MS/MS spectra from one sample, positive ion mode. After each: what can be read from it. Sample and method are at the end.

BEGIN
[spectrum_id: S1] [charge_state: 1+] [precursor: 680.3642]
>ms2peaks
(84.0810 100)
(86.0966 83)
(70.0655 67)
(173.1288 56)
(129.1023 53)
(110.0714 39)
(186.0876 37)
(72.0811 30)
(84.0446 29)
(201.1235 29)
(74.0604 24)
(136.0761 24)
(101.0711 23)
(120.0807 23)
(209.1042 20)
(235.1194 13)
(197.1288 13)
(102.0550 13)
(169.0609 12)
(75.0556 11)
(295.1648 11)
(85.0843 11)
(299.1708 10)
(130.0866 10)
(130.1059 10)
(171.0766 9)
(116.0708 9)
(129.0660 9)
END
Best ion formula, uncertain: C31H50N7O10+. RT = 163 s.
Fragment ions: 70.0655: C4H8N+; 72.0811: C4H10N+; 74.0604: C3H8NO+; 75.0556: C2H7N2O+; 84.0446: C4H6NO+; 84.0810: C5H10N+; 86.0966: C5H12N+; 101.0711: C4H9N2O+; 102.0550: C4H8NO2+; 110.0714: C5H8N3+; 116.0708: C5H10NO2+; 120.0807: C8H10N+; 129.0660: C5H9N2O2+; 129.1023: C6H13N2O+; 130.0866: C6H12NO2+; 136.0761: C8H10NO+; 169.0609: C7H9N2O3+; 171.0766: C7H11N2O3+; 173.1288: C8H17N2O2+; 186.0876: C7H12N3O3+; 197.1288: C10H17N2O2+; 201.1235: C9H17N2O3+; 209.1042: C9H13N4O2+; 235.1194: C11H15N4O2+; 295.1648: C15H23N2O4+

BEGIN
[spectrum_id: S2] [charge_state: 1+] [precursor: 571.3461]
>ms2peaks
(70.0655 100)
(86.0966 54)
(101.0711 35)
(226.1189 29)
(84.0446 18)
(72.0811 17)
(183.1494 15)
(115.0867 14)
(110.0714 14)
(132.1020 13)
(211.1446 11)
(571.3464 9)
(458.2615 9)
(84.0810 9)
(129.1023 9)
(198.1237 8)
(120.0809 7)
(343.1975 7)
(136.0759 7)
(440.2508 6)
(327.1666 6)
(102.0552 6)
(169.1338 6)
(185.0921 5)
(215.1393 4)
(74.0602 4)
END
Best ion formula, uncertain: C26H47N6O8+. RT = 163 s.
Fragment ions: 70.0655: C4H8N+; 72.0811: C4H10N+; 74.0602: C3H8NO+; 84.0446: C4H6NO+; 84.0810: C5H10N+; 86.0966: C5H12N+; 101.0711: C4H9N2O+; 102.0552: C4H8NO2+; 110.0714: C5H8N3+; 115.0867: C5H11N2O+; 120.0809: C8H10N+; 129.1023: C6H13N2O+; 132.1020: C6H14NO2+; 136.0759: C8H10NO+; 169.1338: C9H17N2O+; 183.1494: C10H19N2O+; 185.0921: C8H13N2O3+; 198.1237: C9H16N3O2+; 211.1446: C11H19N2O2+; 215.1393: C10H19N2O3+; 226.1189: C10H16N3O3+; 327.1666: C14H23N4O5+; 343.1975: C15H27N4O5+; 440.2508: C20H34N5O6+; 458.2615: C20H36N5O7+; 571.3464: precursor

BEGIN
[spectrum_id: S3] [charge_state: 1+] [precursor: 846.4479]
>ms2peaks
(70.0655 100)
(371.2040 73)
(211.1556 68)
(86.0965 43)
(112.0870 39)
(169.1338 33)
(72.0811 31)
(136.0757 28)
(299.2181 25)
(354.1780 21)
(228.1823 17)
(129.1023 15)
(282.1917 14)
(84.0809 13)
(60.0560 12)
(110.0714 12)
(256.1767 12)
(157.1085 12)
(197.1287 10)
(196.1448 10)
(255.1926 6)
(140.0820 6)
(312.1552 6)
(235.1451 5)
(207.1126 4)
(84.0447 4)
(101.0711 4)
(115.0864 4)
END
Best ion formula, uncertain: C36H62N9O14+. The selected precursor is its M+2 isotope peak. RT = 166 s

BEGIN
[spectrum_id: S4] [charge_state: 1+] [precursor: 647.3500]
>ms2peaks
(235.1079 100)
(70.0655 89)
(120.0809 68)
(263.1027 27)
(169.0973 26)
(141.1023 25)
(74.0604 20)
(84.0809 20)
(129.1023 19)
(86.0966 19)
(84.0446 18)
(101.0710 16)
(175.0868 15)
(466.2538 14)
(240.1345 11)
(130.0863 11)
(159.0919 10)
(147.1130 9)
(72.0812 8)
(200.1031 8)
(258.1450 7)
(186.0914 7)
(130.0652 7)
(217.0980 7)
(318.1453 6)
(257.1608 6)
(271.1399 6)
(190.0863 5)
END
Fragments with one fitting formula: 169.0973 C8H13N2O2+, 159.0919 C10H11N2+, 147.1130 C6H15N2O2+, 141.1023 C7H13N2O+, 130.0863 C6H12NO2+, 130.0652 C9H8N+, 129.1023 C6H13N2O+, 120.0809 C8H10N+, 101.0710 C4H9N2O+, 86.0966 C5H12N+, 84.0809 C5H10N+, 84.0446 C4H6NO+, 74.0604 C3H8NO+, 72.0812 C4H10N+, 70.0655 C4H8N+. Often a marker: 120.0809 (phenylalanine immonium), 86.0966 (leucine or isoleucine immonium), 84.0809 (lysine or pipecolate immonium); isomers are possible. Formula: undetermined. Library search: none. RT = 167 s

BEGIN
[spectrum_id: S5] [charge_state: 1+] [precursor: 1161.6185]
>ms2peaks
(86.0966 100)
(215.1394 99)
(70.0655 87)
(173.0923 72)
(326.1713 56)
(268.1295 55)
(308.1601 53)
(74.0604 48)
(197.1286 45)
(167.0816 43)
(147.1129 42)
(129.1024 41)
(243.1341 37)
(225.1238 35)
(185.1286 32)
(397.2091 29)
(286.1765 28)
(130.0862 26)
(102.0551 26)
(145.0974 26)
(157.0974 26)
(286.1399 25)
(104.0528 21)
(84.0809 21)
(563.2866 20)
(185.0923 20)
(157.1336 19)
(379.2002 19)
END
Best ion formula, uncertain: C50H89N12O17S+. RT = 167 s.
Fragment ions: 70.0655: C4H8N+; 74.0604: C3H8NO+; 84.0809: C5H10N+; 86.0966: C5H12N+; 102.0551: C4H8NO2+; 104.0528: C4H10NS+; 129.1024: C6H13N2O+; 130.0862: C6H12NO2+; 145.0974: C6H13N2O2+; 147.1129: C6H15N2O2+; 157.0974: C7H13N2O2+; 157.1336: C8H17N2O+; 173.0923: C7H13N2O3+; 185.1286: C9H17N2O2+; 215.1394: C10H19N2O3+

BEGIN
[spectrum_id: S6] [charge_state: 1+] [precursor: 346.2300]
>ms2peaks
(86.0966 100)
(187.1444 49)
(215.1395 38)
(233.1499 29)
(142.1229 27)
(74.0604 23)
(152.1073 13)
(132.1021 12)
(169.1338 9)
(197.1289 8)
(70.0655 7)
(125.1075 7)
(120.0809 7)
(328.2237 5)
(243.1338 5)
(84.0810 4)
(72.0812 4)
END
Fragments with one fitting formula: 142.1229 C8H16NO+, 132.1021 C6H14NO2+, 125.1075 C7H13N2+, 120.0809 C8H10N+, 86.0966 C5H12N+, 74.0604 C3H8NO+, 70.0655 C4H8N+. Often a marker: 86.0966 (leucine or isoleucine immonium); isomers are possible. Formula: undetermined. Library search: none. RT = 167 s

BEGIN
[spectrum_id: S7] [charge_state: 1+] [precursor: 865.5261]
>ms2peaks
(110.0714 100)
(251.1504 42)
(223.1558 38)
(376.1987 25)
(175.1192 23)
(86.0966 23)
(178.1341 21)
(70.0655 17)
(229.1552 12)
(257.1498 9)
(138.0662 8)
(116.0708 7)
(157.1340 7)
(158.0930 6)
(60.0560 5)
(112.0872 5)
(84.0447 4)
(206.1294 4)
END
Fragments with one fitting formula: 157.1340 C8H17N2O+, 138.0662 C6H8N3O+, 116.0708 C5H10NO2+, 110.0714 C5H8N3+, 86.0966 C5H12N+, 70.0655 C4H8N+. Often a marker: 110.0714 (histidine immonium), 86.0966 (leucine or isoleucine immonium), 70.0655 (proline immonium); isomers are possible. Formula: undetermined. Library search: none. RT = 168 s

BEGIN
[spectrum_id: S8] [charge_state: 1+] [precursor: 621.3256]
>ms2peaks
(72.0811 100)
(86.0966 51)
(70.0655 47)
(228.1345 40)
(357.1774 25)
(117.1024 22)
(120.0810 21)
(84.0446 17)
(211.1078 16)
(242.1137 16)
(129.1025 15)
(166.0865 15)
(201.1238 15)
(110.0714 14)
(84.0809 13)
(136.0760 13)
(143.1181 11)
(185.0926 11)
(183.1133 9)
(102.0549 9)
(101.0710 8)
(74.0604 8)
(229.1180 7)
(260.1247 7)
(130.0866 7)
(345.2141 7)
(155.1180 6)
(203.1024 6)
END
Likely formula C26H48N6O9S ([M+H]+, ion C26H49N6O9S+). Likely class: Carboxylic acids and derivatives. A better scan would help confirm this. RT = 168 s.
Fragment ions: 70.0655: C4H8N+; 72.0811: C4H10N+; 74.0604: C3H8NO+; 84.0446: C4H6NO+; 84.0809: C5H10N+; 86.0966: C5H12N+; 101.0710: C4H9N2O+; 102.0549: C4H8NO2+; 110.0714: C5H8N3+; 117.1024: C5H13N2O+; 120.0810: C8H10N+; 129.1025: C6H13N2O+; 130.0866: C6H12NO2+; 136.0760: C8H10NO+; 143.1181: C7H15N2O+; 155.1180: C8H15N2O+; 166.0865: C9H12NO2+; 183.1133: C9H15N2O2+; 185.0926: C8H13N2O3+; 201.1238: C9H17N2O3+; 203.1024: C8H15N2O4+; 211.1078: C10H15N2O3+; 228.1345: C10H18N3O3+; 229.1180: C10H17N2O4+; 242.1137: C10H16N3O4+; 260.1247: C10H18N3O5+; 345.2141: C15H29N4O5+; 357.1774: C15H25N4O6+

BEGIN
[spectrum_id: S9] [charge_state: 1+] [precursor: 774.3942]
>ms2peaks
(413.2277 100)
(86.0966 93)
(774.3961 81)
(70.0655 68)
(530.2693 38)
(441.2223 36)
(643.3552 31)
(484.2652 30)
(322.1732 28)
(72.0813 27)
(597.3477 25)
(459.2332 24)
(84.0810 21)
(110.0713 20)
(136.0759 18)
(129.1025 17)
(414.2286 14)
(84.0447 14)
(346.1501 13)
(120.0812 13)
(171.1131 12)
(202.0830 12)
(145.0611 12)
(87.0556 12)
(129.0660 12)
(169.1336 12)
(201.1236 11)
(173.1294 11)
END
Fragments with one fitting formula: 171.1131 C8H15N2O2+, 169.1336 C9H17N2O+, 145.0611 C5H9N2O3+, 136.0759 C8H10NO+, 129.1025 C6H13N2O+, 129.0660 C5H9N2O2+, 120.0812 C8H10N+, 110.0713 C5H8N3+, 87.0556 C3H7N2O+, 86.0966 C5H12N+, 84.0810 C5H10N+, 84.0447 C4H6NO+, 72.0813 C4H10N+, 70.0655 C4H8N+. Often a marker: 136.0759 (tyrosine immonium), 110.0713 (histidine immonium), 86.0966 (leucine or isoleucine immonium); isomers are possible. Formula: undetermined. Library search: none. RT = 170 s

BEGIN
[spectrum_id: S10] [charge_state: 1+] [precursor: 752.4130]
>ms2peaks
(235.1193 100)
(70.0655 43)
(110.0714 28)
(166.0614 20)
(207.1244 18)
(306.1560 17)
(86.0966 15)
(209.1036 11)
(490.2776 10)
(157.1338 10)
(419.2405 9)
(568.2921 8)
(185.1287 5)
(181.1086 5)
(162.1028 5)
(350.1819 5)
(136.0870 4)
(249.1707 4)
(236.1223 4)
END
Fragments with one fitting formula: 157.1338 C8H17N2O+, 110.0714 C5H8N3+, 86.0966 C5H12N+, 70.0655 C4H8N+. Often a marker: 110.0714 (histidine immonium), 70.0655 (proline immonium); isomers are possible. Formula: undetermined. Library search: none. RT = 170 s

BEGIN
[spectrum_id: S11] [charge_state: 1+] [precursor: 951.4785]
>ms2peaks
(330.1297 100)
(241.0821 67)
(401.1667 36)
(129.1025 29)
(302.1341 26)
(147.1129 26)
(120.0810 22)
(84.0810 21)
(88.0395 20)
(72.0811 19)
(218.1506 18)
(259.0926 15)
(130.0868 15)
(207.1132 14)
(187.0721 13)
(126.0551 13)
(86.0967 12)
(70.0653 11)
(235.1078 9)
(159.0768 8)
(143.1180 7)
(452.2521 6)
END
Fragments with one fitting formula: 159.0768 C6H11N2O3+, 147.1129 C6H15N2O2+, 143.1180 C7H15N2O+, 130.0868 C6H12NO2+, 129.1025 C6H13N2O+, 126.0551 C6H8NO2+, 120.0810 C8H10N+, 88.0395 C3H6NO2+, 86.0967 C5H12N+, 84.0810 C5H10N+, 72.0811 C4H10N+, 70.0653 C4H8N+. Often a marker: 120.0810 (phenylalanine immonium), 84.0810 (lysine or pipecolate immonium); isomers are possible. Formula: undetermined. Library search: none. RT = 170 s

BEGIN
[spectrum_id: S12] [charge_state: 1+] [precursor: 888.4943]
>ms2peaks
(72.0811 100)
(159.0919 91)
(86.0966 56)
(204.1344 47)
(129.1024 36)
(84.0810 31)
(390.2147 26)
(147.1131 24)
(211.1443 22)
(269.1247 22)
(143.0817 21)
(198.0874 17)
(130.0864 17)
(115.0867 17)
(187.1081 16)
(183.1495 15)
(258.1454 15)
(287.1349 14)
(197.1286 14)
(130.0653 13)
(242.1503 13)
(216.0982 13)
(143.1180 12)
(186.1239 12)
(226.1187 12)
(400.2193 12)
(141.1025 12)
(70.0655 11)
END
Best ion formula, uncertain: C41H66N11O11+. RT = 170 s.
Fragment ions: 70.0655: C4H8N+; 72.0811: C4H10N+; 84.0810: C5H10N+; 86.0966: C5H12N+; 115.0867: C5H11N2O+; 129.1024: C6H13N2O+; 130.0653: C9H8N+; 130.0864: C6H12NO2+; 141.1025: C7H13N2O+; 143.0817: C6H11N2O2+; 143.1180: C7H15N2O+; 147.1131: C6H15N2O2+; 159.0919: C10H11N2+; 183.1495: C10H19N2O+; 186.1239: C8H16N3O2+; 187.1081: C8H15N2O3+; 197.1286: C10H17N2O2+; 198.0874: C8H12N3O3+; 204.1344: C8H18N3O3+; 211.1443: C11H19N2O2+; 216.0982: C8H14N3O4+; 226.1187: C10H16N3O3+; 242.1503: C11H20N3O3+; 269.1247: C11H17N4O4+

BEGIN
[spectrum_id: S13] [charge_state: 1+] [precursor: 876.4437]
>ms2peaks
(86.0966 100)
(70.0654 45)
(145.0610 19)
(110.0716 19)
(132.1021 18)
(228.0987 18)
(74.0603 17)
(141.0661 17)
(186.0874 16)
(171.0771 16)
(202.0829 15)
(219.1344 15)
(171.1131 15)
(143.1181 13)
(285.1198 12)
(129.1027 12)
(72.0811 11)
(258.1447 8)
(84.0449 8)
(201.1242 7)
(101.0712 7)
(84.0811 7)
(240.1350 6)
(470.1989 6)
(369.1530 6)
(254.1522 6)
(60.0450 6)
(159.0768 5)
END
Fragments with one fitting formula: 171.1131 C8H15N2O2+, 159.0768 C6H11N2O3+, 145.0610 C5H9N2O3+, 143.1181 C7H15N2O+, 141.0661 C6H9N2O2+, 132.1021 C6H14NO2+, 129.1027 C6H13N2O+, 110.0716 C5H8N3+, 101.0712 C4H9N2O+, 86.0966 C5H12N+, 84.0811 C5H10N+, 84.0449 C4H6NO+, 74.0603 C3H8NO+, 72.0811 C4H10N+, 70.0654 C4H8N+, 60.0450 C2H6NO+. Often a marker: 110.0716 (histidine immonium), 86.0966 (leucine or isoleucine immonium), 70.0654 (proline immonium); isomers are possible. Formula: undetermined. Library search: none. RT = 171 s

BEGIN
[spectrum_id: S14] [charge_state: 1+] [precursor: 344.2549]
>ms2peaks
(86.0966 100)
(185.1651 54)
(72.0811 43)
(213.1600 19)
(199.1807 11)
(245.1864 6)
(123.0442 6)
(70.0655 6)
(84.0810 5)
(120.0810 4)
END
[M+H]+ of C17H33N3O4; a weak lead is Val-Leu-Ile, CCC(C)C(NC(=O)C(CC(C)C)NC(=O)C(N)C(C)C)C(=O)O or something close to it. Likely class: Polypeptides. RT = 172 s.
Structure candidates for C17H33N3O4 [M+H]+, most likely first: Val-Ile-Ile, CCC(C)C(NC(=O)C(NC(=O)C(N)C(C)C)C(C)CC)C(=O)O, p=6%; Val-Ile-Leu, CCC(C)C(NC(=O)C(N)C(C)C)C(=O)NC(CC(C)C)C(=O)O, p=4%; Val-Leu-Ile, CCC(C)C(NC(=O)C(CC(C)C)NC(=O)C(N)C(C)C)C(=O)O, p=3%; not listed, p=87%
Fragment ions: 70.0655: C4H8N+; 72.0811: C4H10N+; 84.0810: C5H10N+; 86.0966: C5H12N+; 120.0810: C8H10N+; 123.0442: C7H7O2+; 185.1651: C10H21N2O+; 199.1807: C11H23N2O+; 213.1600: C11H21N2O2+; 245.1864: C12H25N2O3+ (loss of C5H9NO)

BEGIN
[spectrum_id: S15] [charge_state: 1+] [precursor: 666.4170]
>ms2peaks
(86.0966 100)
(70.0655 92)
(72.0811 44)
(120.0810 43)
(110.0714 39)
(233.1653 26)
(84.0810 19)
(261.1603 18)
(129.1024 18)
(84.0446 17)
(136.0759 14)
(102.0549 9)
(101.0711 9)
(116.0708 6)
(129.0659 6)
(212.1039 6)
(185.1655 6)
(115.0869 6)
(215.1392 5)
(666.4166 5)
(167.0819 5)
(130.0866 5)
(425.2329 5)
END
Likely formula C30H57N7O8 ([M+Na]+, ion C30H57N7NaO8+). Likely class: Carboxylic acids and derivatives. This ion alone may not settle the call. RT = 172 s.
Fragment ions: 70.0655: C4H8N+; 72.0811: C4H10N+; 84.0446: C4H6NO+; 84.0810: C5H10N+; 86.0966: C5H12N+; 101.0711: C4H9N2O+; 102.0549: C4H8NO2+; 110.0714: C5H8N3+; 115.0869: C5H11N2O+; 116.0708: C5H10NO2+; 120.0810: C8H10N+; 129.0659: C5H9N2O2+; 129.1024: C6H13N2O+; 130.0866: C6H12NO2+; 136.0759: C8H10NO+; 167.0819: C8H11N2O2+; 185.1655: C10H21N2O+; 215.1392: C10H19N2O3+; 233.1653: C14H21N2O+; 261.1603: C15H21N2O2+; 425.2329: C13H34N6NaO8+; 666.4166: precursor

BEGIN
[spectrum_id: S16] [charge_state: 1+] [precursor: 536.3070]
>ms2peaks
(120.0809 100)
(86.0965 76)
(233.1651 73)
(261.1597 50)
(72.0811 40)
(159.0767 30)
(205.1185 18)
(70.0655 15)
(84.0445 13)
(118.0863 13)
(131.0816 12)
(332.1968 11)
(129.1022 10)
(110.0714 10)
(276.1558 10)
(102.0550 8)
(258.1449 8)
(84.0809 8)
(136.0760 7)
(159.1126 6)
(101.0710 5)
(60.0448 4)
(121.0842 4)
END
Likely formula C26H41N5O7 ([M+H]+, ion C26H42N5O7+). Likely class: Carboxylic acids and derivatives. RT = 177 s.
Fragment ions: 60.0448: C2H6NO+; 70.0655: C4H8N+; 72.0811: C4H10N+; 84.0445: C4H6NO+; 84.0809: C5H10N+; 86.0965: C5H12N+; 101.0710: C4H9N2O+; 102.0550: C4H8NO2+; 110.0714: C5H8N3+; 118.0863: C5H12NO2+; 120.0809: C8H10N+; 129.1022: C6H13N2O+; 131.0816: C5H11N2O2+; 136.0760: C8H10NO+; 159.0767: C6H11N2O3+; 159.1126: C7H15N2O2+; 205.1185: C8H17N2O4+; 233.1651: C14H21N2O+; 258.1449: C11H20N3O4+; 261.1597: C15H21N2O2+; 276.1558: C11H22N3O5+; 332.1968: C18H26N3O3+

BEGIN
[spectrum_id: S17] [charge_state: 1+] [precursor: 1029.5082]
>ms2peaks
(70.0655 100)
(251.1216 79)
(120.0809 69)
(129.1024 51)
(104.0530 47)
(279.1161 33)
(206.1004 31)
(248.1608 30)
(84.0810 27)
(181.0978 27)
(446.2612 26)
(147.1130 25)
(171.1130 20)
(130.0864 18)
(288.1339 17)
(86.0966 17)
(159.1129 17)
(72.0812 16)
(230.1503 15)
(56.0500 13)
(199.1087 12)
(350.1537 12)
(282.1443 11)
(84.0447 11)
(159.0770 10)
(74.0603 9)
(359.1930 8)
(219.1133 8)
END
Best ion formula, uncertain: C48H73N10O13S+. RT = 177 s.
Structure candidates for C48H72N10O13S [M+H]+, most likely first: CSCCC(N)C(=O)NC(Cc1ccccc1)C(=O)NC(C)C(=O)NC(CO)C(=O)NC(Cc1ccccc1)C(=O)N1CCCC1C(=O)NC(C(=O)NC(C(=O)NC(CCCCN)C(=O)O)C(C)O)C(C)O (in silico), p=12%; not listed, p=88%
Fragment ions: 56.0500: C3H6N+; 70.0655: C4H8N+; 72.0812: C4H10N+; 74.0603: C3H8NO+; 84.0447: C4H6NO+; 84.0810: C5H10N+; 86.0966: C5H12N+; 104.0530: C4H10NS+; 120.0809: C8H10N+; 129.1024: C6H13N2O+; 130.0864: C6H12NO2+; 147.1130: C6H15N2O2+; 159.0770: C6H11N2O3+; 159.1129: C7H15N2O2+; 171.1130: C8H15N2O2+; 230.1503: C10H20N3O3+; 248.1608: C10H22N3O4+; 282.1443: C13H20N3O4+

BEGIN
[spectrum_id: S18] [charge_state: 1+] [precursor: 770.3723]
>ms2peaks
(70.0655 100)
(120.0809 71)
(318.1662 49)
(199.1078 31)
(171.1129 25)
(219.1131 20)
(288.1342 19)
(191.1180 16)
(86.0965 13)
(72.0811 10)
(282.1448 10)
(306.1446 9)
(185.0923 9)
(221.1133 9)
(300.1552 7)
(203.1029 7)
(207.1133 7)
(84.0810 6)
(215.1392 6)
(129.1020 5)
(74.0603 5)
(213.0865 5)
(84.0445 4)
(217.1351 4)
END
Best ion formula, uncertain: C37H52N7O11+. Likely class: Carboxylic acids and derivatives. RT = 178 s.
Fragment ions: 70.0655: C4H8N+; 72.0811: C4H10N+; 74.0603: C3H8NO+; 84.0445: C4H6NO+; 84.0810: C5H10N+; 86.0965: C5H12N+; 120.0809: C8H10N+; 129.1020: C6H13N2O+; 171.1129: C8H15N2O2+; 185.0923: C8H13N2O3+; 191.1180: C11H15N2O+; 199.1078: C9H15N2O3+; 203.1029: C8H15N2O4+; 207.1133: C11H15N2O2+; 213.0865: C9H13N2O4+; 215.1392: C10H19N2O3+; 219.1131: C12H15N2O2+; 221.1133: C8H17N2O5+; 282.1448: C13H20N3O4+; 288.1342: C15H18N3O3+; 300.1552: C13H22N3O5+; 306.1446: C15H20N3O4+; 318.1662: C13H24N3O6+

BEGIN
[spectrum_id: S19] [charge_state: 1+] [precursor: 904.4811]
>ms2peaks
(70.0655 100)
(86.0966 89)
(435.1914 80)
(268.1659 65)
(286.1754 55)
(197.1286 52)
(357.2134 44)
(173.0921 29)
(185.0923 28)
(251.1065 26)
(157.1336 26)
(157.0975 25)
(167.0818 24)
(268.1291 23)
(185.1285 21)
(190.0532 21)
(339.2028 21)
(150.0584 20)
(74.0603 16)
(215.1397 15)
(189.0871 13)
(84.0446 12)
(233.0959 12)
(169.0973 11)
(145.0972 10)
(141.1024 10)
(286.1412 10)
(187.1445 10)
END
Likely formula C39H69N9O13S ([M+H]+, ion C39H70N9O13S+). RT = 179 s.
Fragment ions: 70.0655: C4H8N+; 74.0603: C3H8NO+; 84.0446: C4H6NO+; 86.0966: C5H12N+; 141.1024: C7H13N2O+; 145.0972: C6H13N2O2+; 150.0584: C5H12NO2S+; 157.0975: C7H13N2O2+; 157.1336: C8H17N2O+; 173.0921: C7H13N2O3+; 185.1285: C9H17N2O2+; 187.1445: C9H19N2O2+; 189.0871: C7H13N2O4+; 190.0532: C7H12NO3S+; 215.1397: C10H19N2O3+

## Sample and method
Sample origin: Mus musculus
Instrument: Q Exactive
Study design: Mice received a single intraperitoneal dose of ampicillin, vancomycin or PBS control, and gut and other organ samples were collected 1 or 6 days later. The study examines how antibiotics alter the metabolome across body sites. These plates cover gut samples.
Sample metadata: method: reverse phase C18, positive ESI, Q Exactive; extract: methanol-water (1:1); material: colon
Project: ABX 3D Mouse Plates 1-16
